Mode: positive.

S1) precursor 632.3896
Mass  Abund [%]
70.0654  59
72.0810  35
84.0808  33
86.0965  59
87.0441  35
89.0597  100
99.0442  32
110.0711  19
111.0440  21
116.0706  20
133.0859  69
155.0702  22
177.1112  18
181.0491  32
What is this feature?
By mass alone: 133.0859 C6H13O3+, 116.0706 C5H10NO2+, 111.0440 C6H7O2+, 110.0711 C5H8N3+, 99.0442 C5H7O2+, 89.0597 C4H9O2+, 87.0441 C4H7O2+, 86.0965 C5H12N+, 84.0808 C5H10N+, 72.0810 C4H10N+, 70.0654 C4H8N+. Ranked ion formulas (unconfirmed): C34H54N3O8+, score 0.11. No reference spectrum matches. RT = 144 s

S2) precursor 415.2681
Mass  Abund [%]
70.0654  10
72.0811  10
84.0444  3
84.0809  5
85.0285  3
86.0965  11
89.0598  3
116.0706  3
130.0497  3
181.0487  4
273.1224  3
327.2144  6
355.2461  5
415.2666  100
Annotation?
Precursor loses C2H4O2 to 355.2461. By mass alone: 130.0497 C5H8NO3+, 116.0706 C5H10NO2+, 89.0598 C4H9O2+, 86.0965 C5H12N+, 85.0285 C4H5O2+, 84.0809 C5H10N+, 84.0444 C4H6NO+, 72.0811 C4H10N+, 70.0654 C4H8N+. No formula scored well. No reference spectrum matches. RT = 144 s

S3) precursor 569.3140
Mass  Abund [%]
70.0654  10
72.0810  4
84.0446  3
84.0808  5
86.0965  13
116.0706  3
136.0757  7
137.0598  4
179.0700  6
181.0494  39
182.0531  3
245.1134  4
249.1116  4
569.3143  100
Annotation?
Tentative composition C29H46NO10+. What was isolated is the M+1 isotope of that ion. Confidence 0.58. RT = 145 s

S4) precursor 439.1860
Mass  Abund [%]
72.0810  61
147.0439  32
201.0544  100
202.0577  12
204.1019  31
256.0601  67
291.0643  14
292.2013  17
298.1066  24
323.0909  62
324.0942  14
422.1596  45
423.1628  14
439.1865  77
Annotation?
Ion C24H27N2O6+, likely [M+H]+ of C24H26N2O6; structure open. Confidence 0.86. RT = 145 s.
Peak assignments: 439.1865 = C24H27N2O6+ precursor; 422.1596 = C24H24NO6+ (loss of NH3); 323.0909 = C19H15O5+ (loss of C5H12N2O); 298.1066 = C17H16NO4+ (loss of C7H11NO2); 291.0643 = C18H11O4+ (loss of C6H16N2O2); 256.0601 = C14H10NO4+ (loss of C10H17NO2); 204.1019 = C12H14NO2+; 201.0544 = C12H9O3+; 147.0439 = C9H7O2+; 72.0810 = C4H10N+

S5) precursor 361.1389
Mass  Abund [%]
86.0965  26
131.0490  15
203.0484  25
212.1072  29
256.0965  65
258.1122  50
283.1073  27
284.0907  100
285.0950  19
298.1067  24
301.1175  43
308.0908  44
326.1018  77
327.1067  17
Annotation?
Tentative composition C18H21N2O6+. This spectrum alone may not be enough to confirm it. Confidence 0.67. RT = 146 s.
Peak assignments: 326.1018 = C18H16NO5+ (loss of H2O + NH3); 308.0908 = C18H14NO4+ (loss of 2 H2O + NH3); 301.1175 = C16H17N2O4+ (loss of C2H4O2); 298.1067 = C17H16NO4+ (loss of CH5NO2); 284.0907 = C16H14NO4+ (loss of C2H7NO2); 283.1073 = C16H15N2O3+ (loss of C2H6O3); 258.1122 = C15H16NO3+ (loss of C3H5NO3); 256.0965 = C15H14NO3+ (loss of C3H7NO3); 212.1072 = C14H14NO+ (loss of C4H7NO5); 131.0490 = C9H7O+; 86.0965 = C5H12N+

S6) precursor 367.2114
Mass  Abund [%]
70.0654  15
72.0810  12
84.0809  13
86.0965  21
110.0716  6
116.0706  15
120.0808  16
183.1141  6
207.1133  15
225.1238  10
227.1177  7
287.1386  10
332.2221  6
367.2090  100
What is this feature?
By mass alone: 120.0808 C8H10N+, 116.0706 C5H10NO2+, 86.0965 C5H12N+, 84.0809 C5H10N+, 72.0810 C4H10N+, 70.0654 C4H8N+. No formula scored well. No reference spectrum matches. RT = 146 s

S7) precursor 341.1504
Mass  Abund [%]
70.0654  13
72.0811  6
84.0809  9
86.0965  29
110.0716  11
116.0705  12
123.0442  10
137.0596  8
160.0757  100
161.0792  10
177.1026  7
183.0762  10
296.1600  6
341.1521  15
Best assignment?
Ion C19H21N2O4+, likely [M+H]+ of C19H20N2O4; structure open. Confidence 0.75. RT = 147 s.
Peak assignments: 341.1521 = C19H21N2O4+ precursor; 183.0762 = C8H11N2O3+ (loss of C11H10O); 177.1026 = C10H13N2O+ (loss of C9H8O3); 160.0757 = C10H10NO+ (loss of C9H11NO3); 137.0596 = C8H9O2+; 123.0442 = C7H7O2+; 116.0705 = C5H10NO2+; 86.0965 = C5H12N+; 84.0809 = C5H10N+; 72.0811 = C4H10N+; 70.0654 = C4H8N+
Chance of each structure for C19H20N2O4 [M+H]+: O=C(CCc1ccc(O)c(O)c1)NCCc1c[nH]c2ccc(O)cc12: 0.24; other: 0.76

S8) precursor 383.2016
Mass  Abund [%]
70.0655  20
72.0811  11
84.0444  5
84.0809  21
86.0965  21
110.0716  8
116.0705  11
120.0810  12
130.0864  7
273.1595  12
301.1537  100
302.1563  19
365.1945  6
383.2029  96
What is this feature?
By mass alone: 130.0864 C6H12NO2+, 120.0810 C8H10N+, 116.0705 C5H10NO2+, 86.0965 C5H12N+, 84.0809 C5H10N+, 84.0444 C4H6NO+, 72.0811 C4H10N+, 70.0655 C4H8N+. No formula scored well. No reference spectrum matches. RT = 147 s

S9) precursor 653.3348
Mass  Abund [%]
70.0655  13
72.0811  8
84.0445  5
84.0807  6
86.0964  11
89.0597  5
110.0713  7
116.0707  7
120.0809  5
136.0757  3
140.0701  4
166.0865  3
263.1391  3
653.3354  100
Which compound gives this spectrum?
By mass alone: 136.0757 C8H10NO+, 120.0809 C8H10N+, 116.0707 C5H10NO2+, 89.0597 C4H9O2+, 86.0964 C5H12N+, 84.0807 C5H10N+, 84.0445 C4H6NO+, 72.0811 C4H10N+, 70.0655 C4H8N+. No formula scored well. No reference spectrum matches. RT = 148 s

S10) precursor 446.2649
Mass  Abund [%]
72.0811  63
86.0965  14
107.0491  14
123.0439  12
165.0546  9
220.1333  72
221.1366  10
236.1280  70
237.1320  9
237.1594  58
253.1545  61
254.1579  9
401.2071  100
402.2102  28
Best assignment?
Tentative composition C24H36N3O5+. A better scan would help confirm this. Confidence 0.79. RT = 148 s.
Peak assignments: 401.2071 = C22H29N2O5+ (loss of C2H7N); 253.1545 = C13H21N2O3+ (loss of C11H15NO2); 237.1594 = C13H21N2O2+; 236.1280 = C13H18NO3+; 220.1333 = C13H18NO2+; 165.0546 = C9H9O3+; 123.0439 = C7H7O2+; 107.0491 = C7H7O+; 86.0965 = C5H12N+; 72.0811 = C4H10N+

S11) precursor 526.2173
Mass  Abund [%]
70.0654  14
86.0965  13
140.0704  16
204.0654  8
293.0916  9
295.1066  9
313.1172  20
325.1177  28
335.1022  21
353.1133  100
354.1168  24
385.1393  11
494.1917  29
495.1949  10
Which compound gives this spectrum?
Tentative composition C27H32N3O8+. Confidence 0.53. RT = 149 s.
Peak assignments: 494.1917 = C26H28N3O7+ (loss of CH4O); 385.1393 = C20H21N2O6+ (loss of C7H11NO2); 353.1133 = C19H17N2O5+ (loss of C8H15NO3); 335.1022 = C19H15N2O4+ (loss of C8H17NO4); 325.1177 = C18H17N2O4+; 313.1172 = C17H17N2O4+; 295.1066 = C17H15N2O3+; 293.0916 = C17H13N2O3+; 204.0654 = C11H10NO3+; 140.0704 = C7H10NO2+; 86.0965 = C5H12N+; 70.0654 = C4H8N+

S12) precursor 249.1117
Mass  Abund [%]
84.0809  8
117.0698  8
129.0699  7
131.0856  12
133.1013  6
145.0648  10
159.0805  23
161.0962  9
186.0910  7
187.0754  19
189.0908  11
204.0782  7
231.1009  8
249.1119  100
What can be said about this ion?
Precursor loses H2O to 231.1009, C2H4O2 to 189.0908, C5H8O4 to 117.0698. By mass alone: 133.1013 C10H13+, 131.0856 C10H11+, 129.0699 C10H9+, 117.0698 C9H9+, 84.0809 C5H10N+. No formula scored well. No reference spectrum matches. RT = 149 s

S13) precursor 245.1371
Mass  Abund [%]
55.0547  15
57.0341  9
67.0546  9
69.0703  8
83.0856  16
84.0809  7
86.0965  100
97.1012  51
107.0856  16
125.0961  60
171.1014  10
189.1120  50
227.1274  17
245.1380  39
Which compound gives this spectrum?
Precursor loses H2O to 227.1274, C6H10O5 to 83.0856. By mass alone: 125.0961 C8H13O+, 107.0856 C8H11+, 97.1012 C7H13+, 86.0965 C5H12N+, 84.0809 C5H10N+, 83.0856 C6H11+, 69.0703 C5H9+, 67.0546 C5H7+, 57.0341 C3H5O+, 55.0547 C4H7+. No formula scored well. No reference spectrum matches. RT = 149 s

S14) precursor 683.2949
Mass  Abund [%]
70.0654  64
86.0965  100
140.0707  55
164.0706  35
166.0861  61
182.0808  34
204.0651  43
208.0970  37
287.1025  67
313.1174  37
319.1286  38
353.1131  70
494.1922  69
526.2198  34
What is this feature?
By mass alone: 140.0707 C7H10NO2+, 86.0965 C5H12N+, 70.0654 C4H8N+. No formula scored well. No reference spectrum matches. RT = 149 s

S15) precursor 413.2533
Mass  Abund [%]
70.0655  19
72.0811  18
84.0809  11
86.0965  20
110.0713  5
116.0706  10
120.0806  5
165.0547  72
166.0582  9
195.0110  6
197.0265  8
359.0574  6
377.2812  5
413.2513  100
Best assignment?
By mass alone: 120.0806 C8H10N+, 116.0706 C5H10NO2+, 86.0965 C5H12N+, 84.0809 C5H10N+, 72.0811 C4H10N+, 70.0655 C4H8N+. No formula scored well. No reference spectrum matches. RT = 149 s

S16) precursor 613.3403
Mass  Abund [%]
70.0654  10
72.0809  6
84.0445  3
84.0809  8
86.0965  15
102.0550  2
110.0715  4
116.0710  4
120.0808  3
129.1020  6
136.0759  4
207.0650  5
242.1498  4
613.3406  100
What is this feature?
By mass alone: 136.0759 C8H10NO+, 120.0808 C8H10N+, 116.0710 C5H10NO2+, 102.0550 C4H8NO2+, 86.0965 C5H12N+, 84.0809 C5H10N+, 84.0445 C4H6NO+, 72.0809 C4H10N+, 70.0654 C4H8N+. No formula scored well. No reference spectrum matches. RT = 150 s

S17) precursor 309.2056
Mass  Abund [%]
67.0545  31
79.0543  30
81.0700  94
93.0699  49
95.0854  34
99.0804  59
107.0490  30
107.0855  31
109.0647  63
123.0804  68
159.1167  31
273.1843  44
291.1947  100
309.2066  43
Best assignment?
Precursor loses H2O to 291.1947, 2 H2O to 273.1843. By mass alone: 159.1167 C12H15+, 123.0804 C8H11O+, 107.0855 C8H11+, 95.0854 C7H11+, 93.0699 C7H9+, 81.0700 C6H9+, 79.0543 C6H7+, 67.0545 C5H7+. No formula scored well. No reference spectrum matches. RT = 150 s

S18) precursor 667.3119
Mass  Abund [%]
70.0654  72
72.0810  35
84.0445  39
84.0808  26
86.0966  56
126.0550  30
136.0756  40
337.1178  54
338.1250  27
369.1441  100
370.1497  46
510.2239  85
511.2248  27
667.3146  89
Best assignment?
By mass alone: 126.0550 C6H8NO2+, 86.0966 C5H12N+, 84.0808 C5H10N+, 84.0445 C4H6NO+, 72.0810 C4H10N+, 70.0654 C4H8N+. No formula scored well. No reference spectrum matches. RT = 151 s

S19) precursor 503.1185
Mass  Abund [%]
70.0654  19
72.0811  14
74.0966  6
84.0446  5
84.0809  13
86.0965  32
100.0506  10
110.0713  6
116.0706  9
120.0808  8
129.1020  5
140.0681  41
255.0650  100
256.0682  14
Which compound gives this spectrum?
By mass alone: 120.0808 C8H10N+, 116.0706 C5H10NO2+, 86.0965 C5H12N+, 84.0809 C5H10N+, 74.0966 C4H12N+, 72.0811 C4H10N+, 70.0654 C4H8N+. No formula scored well. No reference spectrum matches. RT = 151 s

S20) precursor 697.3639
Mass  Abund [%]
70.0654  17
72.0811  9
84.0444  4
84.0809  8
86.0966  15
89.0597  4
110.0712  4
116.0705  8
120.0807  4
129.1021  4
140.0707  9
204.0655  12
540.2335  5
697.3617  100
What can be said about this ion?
By mass alone: 140.0707 C7H10NO2+, 120.0807 C8H10N+, 116.0705 C5H10NO2+, 110.0712 C5H8N3+, 89.0597 C4H9O2+, 86.0966 C5H12N+, 84.0809 C5H10N+, 84.0444 C4H6NO+, 72.0811 C4H10N+, 70.0654 C4H8N+. No formula scored well. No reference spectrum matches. RT = 152 s

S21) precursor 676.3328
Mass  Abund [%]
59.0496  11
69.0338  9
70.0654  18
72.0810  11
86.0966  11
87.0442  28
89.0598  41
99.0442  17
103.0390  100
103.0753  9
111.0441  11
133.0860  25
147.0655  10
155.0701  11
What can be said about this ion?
Ion C28H50N7O10S+, likely [M+H]+ of C28H49N7O10S; structure open. A better scan would help confirm this. Confidence 0.81. RT = 153 s.
Peak assignments: 147.0655 = C6H11O4+; 133.0860 = C6H13O3+; 111.0441 = C6H7O2+; 103.0753 = C5H11O2+; 103.0390 = C4H7O3+; 99.0442 = C5H7O2+; 89.0598 = C4H9O2+; 87.0442 = C4H7O2+; 86.0966 = C5H12N+; 72.0810 = C4H10N+; 70.0654 = C4H8N+; 69.0338 = C4H5O+; 59.0496 = C3H7O+

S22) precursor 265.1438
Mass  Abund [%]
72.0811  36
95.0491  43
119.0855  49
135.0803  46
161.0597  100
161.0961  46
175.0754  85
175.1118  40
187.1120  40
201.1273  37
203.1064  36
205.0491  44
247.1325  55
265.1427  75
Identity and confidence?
Precursor loses H2O to 247.1325, CH2O2 + H2O to 201.1273, C6H10O4 to 119.0855. By mass alone: 119.0855 C9H11+, 95.0491 C6H7O+, 72.0811 C4H10N+. No formula scored well. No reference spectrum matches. RT = 153 s

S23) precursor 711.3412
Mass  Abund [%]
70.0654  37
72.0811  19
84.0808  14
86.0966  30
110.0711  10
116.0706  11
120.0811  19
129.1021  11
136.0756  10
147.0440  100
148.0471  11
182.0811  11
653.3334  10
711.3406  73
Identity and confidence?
By mass alone: 120.0811 C8H10N+, 116.0706 C5H10NO2+, 110.0711 C5H8N3+, 86.0966 C5H12N+, 84.0808 C5H10N+, 72.0811 C4H10N+, 70.0654 C4H8N+. No formula scored well. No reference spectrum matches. RT = 154 s

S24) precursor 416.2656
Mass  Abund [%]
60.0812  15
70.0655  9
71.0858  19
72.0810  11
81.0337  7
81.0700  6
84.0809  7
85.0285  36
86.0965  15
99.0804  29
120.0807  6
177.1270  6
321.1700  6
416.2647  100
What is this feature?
A weak lead: CAR 14:2;O3, C21H37NO7, [M+H]+. Confidence 0.58. RT = 155 s.
Peak assignments: 416.2647 = C21H38NO7+ precursor; 321.1700 = C18H25O5+ (loss of C3H13NO2); 177.1270 = C12H17O+; 120.0807 = C8H10N+; 99.0804 = C6H11O+; 86.0965 = C5H12N+; 85.0285 = C4H5O2+; 84.0809 = C5H10N+; 81.0700 = C6H9+; 81.0337 = C5H5O+; 72.0810 = C4H10N+; 71.0858 = C5H11+; 70.0655 = C4H8N+; 60.0812 = C3H10N+

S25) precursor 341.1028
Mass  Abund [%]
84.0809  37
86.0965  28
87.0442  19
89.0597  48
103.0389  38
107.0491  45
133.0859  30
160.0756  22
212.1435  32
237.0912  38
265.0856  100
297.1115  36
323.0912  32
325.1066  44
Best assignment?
Precursor loses H2O to 323.0912. By mass alone: 107.0491 C7H7O+, 103.0389 C4H7O3+, 89.0597 C4H9O2+, 87.0442 C4H7O2+, 86.0965 C5H12N+, 84.0809 C5H10N+. No formula scored well. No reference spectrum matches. RT = 155 s

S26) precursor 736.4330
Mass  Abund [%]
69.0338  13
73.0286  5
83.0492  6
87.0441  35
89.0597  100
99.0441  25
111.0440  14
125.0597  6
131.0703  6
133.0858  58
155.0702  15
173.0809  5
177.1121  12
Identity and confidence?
Ion C32H66NO17+, likely [M+NH4]+ of C32H62O17; structure open. Confidence 0.88. RT = 155 s.
Peak assignments: 177.1121 = C8H17O4+; 173.0809 = C8H13O4+; 155.0702 = C8H11O3+; 133.0858 = C6H13O3+; 131.0703 = C6H11O3+; 125.0597 = C7H9O2+; 111.0440 = C6H7O2+; 99.0441 = C5H7O2+; 89.0597 = C4H9O2+; 87.0441 = C4H7O2+; 83.0492 = C5H7O+; 73.0286 = C3H5O2+; 69.0338 = C4H5O+
Chance of each structure for C32H62O17 [M+NH4]+: OCCOCCOCCOCCOCCOCCOCCOC1COC2C(OCCOCCOCCOCCOCCOCCO)COC12 (in silico): 0.12; other: 0.88

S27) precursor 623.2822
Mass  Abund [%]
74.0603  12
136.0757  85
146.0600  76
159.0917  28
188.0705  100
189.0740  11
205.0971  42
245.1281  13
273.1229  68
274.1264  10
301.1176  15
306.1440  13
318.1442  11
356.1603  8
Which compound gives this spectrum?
Tentative composition C31H39N6O8+. Confidence 0.76. RT = 156 s.
Peak assignments: 356.1603 = C19H22N3O4+; 318.1442 = C16H20N3O4+; 306.1440 = C15H20N3O4+; 301.1176 = C16H17N2O4+; 273.1229 = C15H17N2O3+; 245.1281 = C14H17N2O2+; 205.0971 = C11H13N2O2+; 188.0705 = C11H10NO2+; 159.0917 = C10H11N2+; 146.0600 = C9H8NO+; 136.0757 = C8H10NO+; 74.0603 = C3H8NO+

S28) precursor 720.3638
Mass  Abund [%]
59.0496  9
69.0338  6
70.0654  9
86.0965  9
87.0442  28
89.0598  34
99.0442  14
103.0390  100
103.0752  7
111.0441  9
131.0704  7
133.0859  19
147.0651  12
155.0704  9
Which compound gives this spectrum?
Ranked ion formulas (unconfirmed): C30H58NO18+, score 0.54. Assuming C30H58NO18+: peaks explained: 155.0704 C8H11O3+, 147.0651 C6H11O4+, 133.0859 C6H13O3+, 131.0704 C6H11O3+, 111.0441 C6H7O2+, 103.0752 C5H11O2+, 103.0390 C4H7O3+, 99.0442 C5H7O2+, 89.0598 C4H9O2+, 87.0442 C4H7O2+, 69.0338 C4H5O+, 59.0496 C3H7O+. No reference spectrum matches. RT = 157 s

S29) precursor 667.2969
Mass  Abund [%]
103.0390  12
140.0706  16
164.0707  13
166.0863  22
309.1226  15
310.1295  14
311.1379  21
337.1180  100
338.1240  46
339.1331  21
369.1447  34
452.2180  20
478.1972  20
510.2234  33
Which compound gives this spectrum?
Tentative composition C34H43N4O10+. Confidence 0.72. RT = 157 s.
Peak assignments: 510.2234 = C27H32N3O7+ (loss of C7H11NO3); 478.1972 = C26H28N3O6+ (loss of C8H15NO4); 452.2180 = C25H30N3O5+; 369.1447 = C20H21N2O5+; 339.1331 = C19H19N2O4+; 337.1180 = C19H17N2O4+; 311.1379 = C18H19N2O3+; 310.1295 = C15H20NO6+; 309.1226 = C18H17N2O3+; 166.0863 = C9H12NO2+; 164.0707 = C9H10NO2+; 140.0706 = C7H10NO2+; 103.0390 = C4H7O3+

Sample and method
Species: Mus musculus
Instrument: Q Exactive
Study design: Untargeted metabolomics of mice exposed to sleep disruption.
Preparation in this study: C18 reversed-phase UHPLC with Thermo Q Exactive, positive polarity LC-MS/MS.
Run details: treatment: sleep disruption (group not specified); strain: C57BL/6N; method: C18 reversed-phase UHPLC, positive mode, Q Exactive
Project: ONR MouseStudy
Tags: Sleep disruption
Repository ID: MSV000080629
